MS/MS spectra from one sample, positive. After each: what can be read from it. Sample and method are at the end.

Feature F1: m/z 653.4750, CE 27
1) mz=653.471 int=100 <C39H66NaO6+ (precursor)>
2) mz=317.206 int=18 <C18H30NaO3+>
3) mz=373.232 int=6 <C21H34NaO4+>
4) mz=337.272 int=5 <C21H37O3+>
5) mz=338.275 int=5
6) mz=600.503 int=4
7) mz=319.222 int=2 <C18H32NaO3+>
8) mz=618.514 int=2
9) mz=339.288 int=1 <C21H39O3+>
10) mz=335.256 int=1 <C21H35O3+>
-> Ion formula probably C39H66NaO6+. Observed at 9.8 min.

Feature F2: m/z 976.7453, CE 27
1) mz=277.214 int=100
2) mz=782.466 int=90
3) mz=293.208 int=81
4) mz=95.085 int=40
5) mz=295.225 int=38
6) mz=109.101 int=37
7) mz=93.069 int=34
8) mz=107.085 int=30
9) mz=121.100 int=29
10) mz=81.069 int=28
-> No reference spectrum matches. Formula: undetermined. By mass alone: 121.100 C9H13+, 109.101 C8H13+, 107.085 C8H11+, 95.085 C7H11+, 93.069 C7H9+, 81.069 C6H9+. Observed at 9.7 min.

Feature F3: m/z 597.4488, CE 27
1) mz=317.206 int=100 <C18H30NaO3+>
2) mz=597.445 int=84 <C36H62NaO5+ (precursor)>
3) mz=319.222 int=8 <C18H32NaO3+>
4) mz=315.190 int=4 <C18H28NaO3+>
-> Ion formula probably C36H62NaO5+. This ion alone may not settle the call. Observed at 9.7 min.

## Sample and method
Organism or sample type: Helicoverpa armigera
Acquired on: Thermo Fusion Tribrid Orbitrap
Study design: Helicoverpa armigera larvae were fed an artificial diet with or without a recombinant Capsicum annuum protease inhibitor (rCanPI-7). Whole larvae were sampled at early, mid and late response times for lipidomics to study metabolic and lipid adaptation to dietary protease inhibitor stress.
Time: early response (0.5-6 h)
Medium: artificial diet
Treatment: artificial diet (control)
Method: positive mode
Material: whole larvae
Dataset: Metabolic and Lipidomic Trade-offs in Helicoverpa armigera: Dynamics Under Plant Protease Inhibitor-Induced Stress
